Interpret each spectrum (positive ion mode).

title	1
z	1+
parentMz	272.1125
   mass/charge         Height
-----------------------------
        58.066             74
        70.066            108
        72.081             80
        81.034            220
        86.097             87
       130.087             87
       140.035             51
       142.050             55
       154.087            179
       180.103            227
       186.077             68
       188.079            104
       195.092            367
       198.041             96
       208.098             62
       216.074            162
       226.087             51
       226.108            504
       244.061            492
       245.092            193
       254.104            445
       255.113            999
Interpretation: Best ion formula, uncertain: C12H18NO6+. It comes off at 7.3 min.

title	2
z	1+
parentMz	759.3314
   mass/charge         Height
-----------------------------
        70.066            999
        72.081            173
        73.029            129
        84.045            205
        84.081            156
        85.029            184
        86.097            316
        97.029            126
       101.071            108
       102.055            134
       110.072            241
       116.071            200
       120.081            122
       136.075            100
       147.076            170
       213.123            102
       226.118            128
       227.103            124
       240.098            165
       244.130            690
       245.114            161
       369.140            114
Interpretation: Small ions: 120.081 C8H10N+, 116.071 C5H10NO2+, 110.072 C5H8N3+, 102.055 C4H8NO2+, 101.071 C4H9N2O+, 97.029 C5H5O2+, 86.097 C5H12N+, 85.029 C4H5O2+, 84.081 C5H10N+, 84.045 C4H6NO+, 73.029 C3H5O2+, 72.081 C4H10N+, 70.066 C4H8N+. Possible markers: 110.072 (histidine immonium), 86.097 (leucine or isoleucine immonium), 84.081 (lysine or pipecolate immonium). It comes off at 7.3 min.

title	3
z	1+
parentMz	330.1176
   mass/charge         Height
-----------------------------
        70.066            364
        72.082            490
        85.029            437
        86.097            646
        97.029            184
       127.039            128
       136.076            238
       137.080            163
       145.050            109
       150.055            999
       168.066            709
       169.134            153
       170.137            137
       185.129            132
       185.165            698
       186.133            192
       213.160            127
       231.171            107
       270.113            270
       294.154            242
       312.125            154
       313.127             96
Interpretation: Likely Lithospermoside, N#CC=C1C=CC(O)C(O)C1OC1OC(CO)C(O)C(O)C1O or a close isomer (C14H19NO8, [M+H]+). (p = 0.71). It comes off at 7.5 min.
Fragment ions: 168.066: C8H10NO3+; 150.055: C8H8NO2+; 145.050: C6H9O4+; 136.076: C8H10NO+; 127.039: C6H7O3+; 97.029: C5H5O2+; 86.097: C5H12N+; 85.029: C4H5O2+; 72.082: C4H10N+; 70.066: C4H8N+
Structure candidates for C14H19NO8 [M+H]+, most likely first: Lithospermoside, N#CC=C1C=CC(O)C(O)C1OC1OC(CO)C(O)C(O)C1O (0.16); not listed (0.84)

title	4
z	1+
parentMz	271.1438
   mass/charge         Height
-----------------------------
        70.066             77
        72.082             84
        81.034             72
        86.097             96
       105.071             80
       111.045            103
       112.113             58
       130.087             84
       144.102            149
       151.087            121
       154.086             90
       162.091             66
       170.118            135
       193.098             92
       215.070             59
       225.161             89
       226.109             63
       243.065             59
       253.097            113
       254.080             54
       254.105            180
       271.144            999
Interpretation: Best ion formula, uncertain: C16H19N2O2+. The call may need more than this one scan. (p = 0.54). It comes off at 7.4 min.
Fragment ions: 271.144: C16H19N2O2+ (precursor); 193.098: C10H13N2O2+; 154.086: C8H12NO2+; 151.087: C8H11N2O+; 144.102: C7H14NO2+; 130.087: C6H12NO2+; 112.113: C7H14N+; 111.045: C6H7O2+; 105.071: C8H9+; 86.097: C5H12N+; 81.034: C5H5O+; 72.082: C4H10N+; 70.066: C4H8N+

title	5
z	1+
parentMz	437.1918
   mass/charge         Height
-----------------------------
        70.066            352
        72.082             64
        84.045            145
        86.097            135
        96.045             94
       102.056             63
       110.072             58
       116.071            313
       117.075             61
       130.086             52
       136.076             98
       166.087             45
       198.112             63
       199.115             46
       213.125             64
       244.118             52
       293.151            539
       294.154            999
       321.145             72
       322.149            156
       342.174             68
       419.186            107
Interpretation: Small ions: 136.076 C8H10NO+, 116.071 C5H10NO2+, 110.072 C5H8N3+, 102.056 C4H8NO2+, 96.045 C5H6NO+, 86.097 C5H12N+, 84.045 C4H6NO+, 72.082 C4H10N+, 70.066 C4H8N+. Possible markers: 70.066 (proline immonium). It comes off at 7.5 min.

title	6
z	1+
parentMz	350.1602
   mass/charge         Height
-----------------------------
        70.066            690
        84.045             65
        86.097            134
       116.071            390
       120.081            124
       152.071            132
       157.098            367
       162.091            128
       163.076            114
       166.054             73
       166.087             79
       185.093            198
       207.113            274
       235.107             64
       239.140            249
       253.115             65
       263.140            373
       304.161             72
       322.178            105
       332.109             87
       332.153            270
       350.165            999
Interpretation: Tentative formulas, best first: C10H30N3O6P2+ 0.41. Small ions: 157.098 C7H13N2O2+, 152.071 C8H10NO2+, 120.081 C8H10N+, 116.071 C5H10NO2+, 86.097 C5H12N+, 84.045 C4H6NO+, 70.066 C4H8N+. Possible markers: 120.081 (phenylalanine immonium), 86.097 (leucine or isoleucine immonium), 70.066 (proline immonium). It comes off at 7.2 min.

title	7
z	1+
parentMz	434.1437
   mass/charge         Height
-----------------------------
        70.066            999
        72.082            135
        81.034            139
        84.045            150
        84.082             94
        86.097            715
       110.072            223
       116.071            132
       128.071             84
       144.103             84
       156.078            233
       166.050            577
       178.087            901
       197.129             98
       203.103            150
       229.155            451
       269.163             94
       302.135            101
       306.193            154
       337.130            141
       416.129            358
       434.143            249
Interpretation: Small ions: 156.078 C6H10N3O2+, 144.103 C7H14NO2+, 128.071 C6H10NO2+, 116.071 C5H10NO2+, 110.072 C5H8N3+, 86.097 C5H12N+, 84.082 C5H10N+, 84.045 C4H6NO+, 81.034 C5H5O+, 72.082 C4H10N+, 70.066 C4H8N+. Possible markers: 110.072 (histidine immonium), 86.097 (leucine or isoleucine immonium), 84.045 (glutamate or glutamine fragment). It comes off at 7.1 min.

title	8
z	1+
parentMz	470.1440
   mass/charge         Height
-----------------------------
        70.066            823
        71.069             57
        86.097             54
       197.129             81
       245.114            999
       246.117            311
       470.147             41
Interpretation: Small ions: 86.097 C5H12N+, 70.066 C4H8N+. Possible markers: 70.066 (proline immonium). It comes off at 7.5 min.

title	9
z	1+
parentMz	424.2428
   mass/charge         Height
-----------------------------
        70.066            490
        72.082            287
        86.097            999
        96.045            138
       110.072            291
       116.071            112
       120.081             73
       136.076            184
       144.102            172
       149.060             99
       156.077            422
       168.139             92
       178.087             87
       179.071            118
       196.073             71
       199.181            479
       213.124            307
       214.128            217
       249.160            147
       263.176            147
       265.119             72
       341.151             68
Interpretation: Small ions: 168.139 C10H18NO+, 156.077 C6H10N3O2+, 144.102 C7H14NO2+, 136.076 C8H10NO+, 120.081 C8H10N+, 116.071 C5H10NO2+, 110.072 C5H8N3+, 96.045 C5H6NO+, 86.097 C5H12N+, 72.082 C4H10N+, 70.066 C4H8N+. Possible markers: 136.076 (tyrosine immonium), 110.072 (histidine immonium), 86.097 (leucine or isoleucine immonium). It comes off at 7.1 min.

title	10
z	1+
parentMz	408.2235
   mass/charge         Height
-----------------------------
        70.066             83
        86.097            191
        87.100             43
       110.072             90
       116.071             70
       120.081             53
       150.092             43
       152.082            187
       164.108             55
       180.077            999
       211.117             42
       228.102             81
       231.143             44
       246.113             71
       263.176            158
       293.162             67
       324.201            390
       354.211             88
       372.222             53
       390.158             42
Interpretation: Best ion formula, uncertain: C19H30N5O5+. (p = 0.64). It comes off at 7.2 min.
Fragment ions: 293.162: C14H21N4O3+; 263.176: C15H23N2O2+; 180.077: C8H10N3O2+; 164.108: C10H14NO+; 152.082: C7H10N3O+; 150.092: C9H12NO+; 120.081: C8H10N+; 116.071: C5H10NO2+; 110.072: C5H8N3+; 86.097: C5H12N+; 70.066: C4H8N+
Structure candidates for C19H29N5O5 [M+H]+, most likely first: CC(=O)NC(Cc1cnc[nH]1)C(=O)NC(CC(C)C)C(=O)N1CCCC1C(=O)O (in silico) (0.08); CCC(C)C(NC(=O)C1CCCN1C(=O)C(Cc1cnc[nH]1)NC(C)=O)C(=O)O (0.06); COC(=O)C(NC(=O)C1CCCN1C(=O)C(Cc1cnc[nH]1)NC(C)=O)C(C)C (in silico) (0.04); not listed (0.82)

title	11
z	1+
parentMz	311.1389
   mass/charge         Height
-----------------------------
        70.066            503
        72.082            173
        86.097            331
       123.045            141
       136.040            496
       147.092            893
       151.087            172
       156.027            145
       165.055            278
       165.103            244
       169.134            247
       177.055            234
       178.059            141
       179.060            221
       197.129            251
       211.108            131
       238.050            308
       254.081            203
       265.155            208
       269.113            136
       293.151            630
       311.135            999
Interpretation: Small ions: 169.134 C9H17N2O+, 165.103 C9H13N2O+, 151.087 C8H11N2O+, 147.092 C9H11N2+, 123.045 C7H7O2+, 86.097 C5H12N+, 72.082 C4H10N+, 70.066 C4H8N+. Possible markers: 86.097 (leucine or isoleucine immonium), 70.066 (proline immonium). It comes off at 7.1 min.

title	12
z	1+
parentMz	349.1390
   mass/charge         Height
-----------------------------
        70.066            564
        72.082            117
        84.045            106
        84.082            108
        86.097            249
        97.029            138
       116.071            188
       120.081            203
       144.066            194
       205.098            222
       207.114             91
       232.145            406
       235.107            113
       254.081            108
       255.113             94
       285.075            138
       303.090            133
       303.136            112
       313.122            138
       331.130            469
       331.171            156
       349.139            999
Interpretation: The ion is C17H21N2O6+. A better scan would help confirm this. (p = 0.93). It comes off at 7.3 min.
Fragment ions: 349.139: C17H21N2O6+ (precursor); 331.130: C17H19N2O5+; 303.136: C16H19N2O4+; 255.113: C15H15N2O2+; 254.081: C15H12NO3+; 207.114: C11H15N2O2+; 205.098: C11H13N2O2+; 144.066: C6H10NO3+; 120.081: C8H10N+; 116.071: C5H10NO2+; 97.029: C5H5O2+; 86.097: C5H12N+; 84.082: C5H10N+; 84.045: C4H6NO+; 72.082: C4H10N+; 70.066: C4H8N+

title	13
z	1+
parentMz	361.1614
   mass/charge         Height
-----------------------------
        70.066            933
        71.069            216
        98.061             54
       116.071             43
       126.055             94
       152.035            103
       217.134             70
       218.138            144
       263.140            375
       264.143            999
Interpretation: Small ions: 126.055 C6H8NO2+, 98.061 C5H8NO+, 70.066 C4H8N+. Possible markers: 70.066 (proline immonium). It comes off at 7.5 min.

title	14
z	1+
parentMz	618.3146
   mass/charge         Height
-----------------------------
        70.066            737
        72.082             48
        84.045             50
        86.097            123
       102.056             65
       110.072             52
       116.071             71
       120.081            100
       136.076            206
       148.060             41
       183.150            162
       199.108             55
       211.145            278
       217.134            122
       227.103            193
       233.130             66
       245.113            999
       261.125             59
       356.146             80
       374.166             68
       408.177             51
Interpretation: Best ion formula, uncertain: C29H42N7O8+. What was isolated is the M+2 isotope of that ion. (p = 0.57). It comes off at 7.3 min.

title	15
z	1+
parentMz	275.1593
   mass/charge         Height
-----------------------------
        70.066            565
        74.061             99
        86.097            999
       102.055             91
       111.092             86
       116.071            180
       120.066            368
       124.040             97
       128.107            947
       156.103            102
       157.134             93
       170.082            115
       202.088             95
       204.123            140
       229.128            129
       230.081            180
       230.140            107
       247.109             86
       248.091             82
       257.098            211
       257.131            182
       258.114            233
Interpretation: Tentative formulas, best first: C12H23N2O5+ 0.19. Small ions: 170.082 C8H12NO3+, 157.134 C8H17N2O+, 156.103 C8H14NO2+, 128.107 C7H14NO+, 120.066 C4H10NO3+, 116.071 C5H10NO2+, 111.092 C6H11N2+, 102.055 C4H8NO2+, 86.097 C5H12N+, 74.061 C3H8NO+, 70.066 C4H8N+. Possible markers: 86.097 (leucine or isoleucine immonium), 70.066 (proline immonium). It comes off at 7.2 min.

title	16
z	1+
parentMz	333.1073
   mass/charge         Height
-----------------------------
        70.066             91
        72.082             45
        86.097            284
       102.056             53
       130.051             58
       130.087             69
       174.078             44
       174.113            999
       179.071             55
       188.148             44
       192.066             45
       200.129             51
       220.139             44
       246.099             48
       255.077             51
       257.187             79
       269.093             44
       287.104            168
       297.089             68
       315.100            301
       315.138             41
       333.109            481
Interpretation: Tentative formulas, best first: C16H17N2O6+ 0.85. If right, neutral C16H16N2O6, [M+H]+. Assuming C16H17N2O6+: peaks explained: 315.100 C16H15N2O5+, 297.089 C16H13N2O4+, 287.104 C15H15N2O4+, 269.093 C15H13N2O3+, 255.077 C14H11N2O3+, 192.066 C10H10NO3+, 179.071 C10H11O3+, 130.087 C6H12NO2+, 130.051 C5H8NO3+, 102.056 C4H8NO2+, 72.082 C4H10N+, 70.066 C4H8N+. Precursor loses H2O to 315.100, CH2O2 to 287.104. It comes off at 7.1 min.

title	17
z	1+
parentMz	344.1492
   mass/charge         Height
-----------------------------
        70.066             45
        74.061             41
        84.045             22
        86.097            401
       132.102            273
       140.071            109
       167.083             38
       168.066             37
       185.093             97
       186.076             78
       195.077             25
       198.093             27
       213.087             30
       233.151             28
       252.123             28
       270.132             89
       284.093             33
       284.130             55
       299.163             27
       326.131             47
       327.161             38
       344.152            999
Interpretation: Precursor loses C2H4O2 to 284.130. Small ions: 168.066 C8H10NO3+, 167.083 C8H11N2O2+, 140.071 C7H10NO2+, 132.102 C6H14NO2+, 86.097 C5H12N+, 84.045 C4H6NO+, 74.061 C3H8NO+, 70.066 C4H8N+. Possible markers: 86.097 (leucine or isoleucine immonium). It comes off at 7.5 min.

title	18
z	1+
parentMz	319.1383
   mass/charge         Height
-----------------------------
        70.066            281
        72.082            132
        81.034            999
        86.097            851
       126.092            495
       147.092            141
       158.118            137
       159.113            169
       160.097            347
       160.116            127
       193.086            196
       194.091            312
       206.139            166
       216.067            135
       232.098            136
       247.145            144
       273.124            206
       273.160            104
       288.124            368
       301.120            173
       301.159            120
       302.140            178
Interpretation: Small ions: 160.097 C7H14NO3+, 147.092 C9H11N2+, 126.092 C7H12NO+, 86.097 C5H12N+, 81.034 C5H5O+, 72.082 C4H10N+, 70.066 C4H8N+. Possible markers: 86.097 (leucine or isoleucine immonium), 70.066 (proline immonium). It comes off at 7.1 min.

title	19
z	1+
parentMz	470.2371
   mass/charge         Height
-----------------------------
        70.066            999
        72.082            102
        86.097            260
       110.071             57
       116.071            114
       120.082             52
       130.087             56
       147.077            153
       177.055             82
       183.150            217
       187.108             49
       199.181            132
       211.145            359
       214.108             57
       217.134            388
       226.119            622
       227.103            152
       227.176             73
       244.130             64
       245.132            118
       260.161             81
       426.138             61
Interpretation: Small ions: 147.077 C5H11N2O3+, 130.087 C6H12NO2+, 120.082 C8H10N+, 116.071 C5H10NO2+, 110.071 C5H8N3+, 86.097 C5H12N+, 72.082 C4H10N+, 70.066 C4H8N+. Possible markers: 86.097 (leucine or isoleucine immonium), 70.066 (proline immonium). It comes off at 7.2 min.

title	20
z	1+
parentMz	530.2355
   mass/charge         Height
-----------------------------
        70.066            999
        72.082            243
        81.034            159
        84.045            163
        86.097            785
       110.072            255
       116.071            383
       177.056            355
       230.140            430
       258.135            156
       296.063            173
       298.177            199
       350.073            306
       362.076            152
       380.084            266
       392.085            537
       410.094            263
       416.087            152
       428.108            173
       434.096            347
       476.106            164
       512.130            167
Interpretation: Small ions: 116.071 C5H10NO2+, 110.072 C5H8N3+, 86.097 C5H12N+, 84.045 C4H6NO+, 81.034 C5H5O+, 72.082 C4H10N+, 70.066 C4H8N+. Possible markers: 110.072 (histidine immonium), 86.097 (leucine or isoleucine immonium), 84.045 (glutamate or glutamine fragment). It comes off at 7.6 min.

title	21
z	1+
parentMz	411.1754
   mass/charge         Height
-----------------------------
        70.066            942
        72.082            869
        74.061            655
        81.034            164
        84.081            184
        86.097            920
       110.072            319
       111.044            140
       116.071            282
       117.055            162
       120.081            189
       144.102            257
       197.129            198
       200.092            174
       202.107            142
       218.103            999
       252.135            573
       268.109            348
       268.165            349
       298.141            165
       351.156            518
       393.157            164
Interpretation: Precursor loses C2H4O2 to 351.156. Small ions: 120.081 C8H10N+, 117.055 C5H9O3+, 116.071 C5H10NO2+, 111.044 C6H7O2+, 110.072 C5H8N3+, 86.097 C5H12N+, 84.081 C5H10N+, 81.034 C5H5O+, 74.061 C3H8NO+, 72.082 C4H10N+, 70.066 C4H8N+. Possible markers: 120.081 (phenylalanine immonium), 110.072 (histidine immonium), 86.097 (leucine or isoleucine immonium). It comes off at 7.4 min.

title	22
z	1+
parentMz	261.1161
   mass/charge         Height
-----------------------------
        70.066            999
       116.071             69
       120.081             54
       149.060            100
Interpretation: Tentative formulas, best first: C15H18ClN2+ 0.10. Small ions: 120.081 C8H10N+, 70.066 C4H8N+. Possible markers: 70.066 (proline immonium). It comes off at 7.4 min.

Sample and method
Source given for the study: cereal vinegar sediment (food)
MS platform: Q Exactive HF-X
Extract: 80% methanol
Material: cereal vinegar sediment
Method: positive mode, HSS T3, Q Exactive HF-X
Data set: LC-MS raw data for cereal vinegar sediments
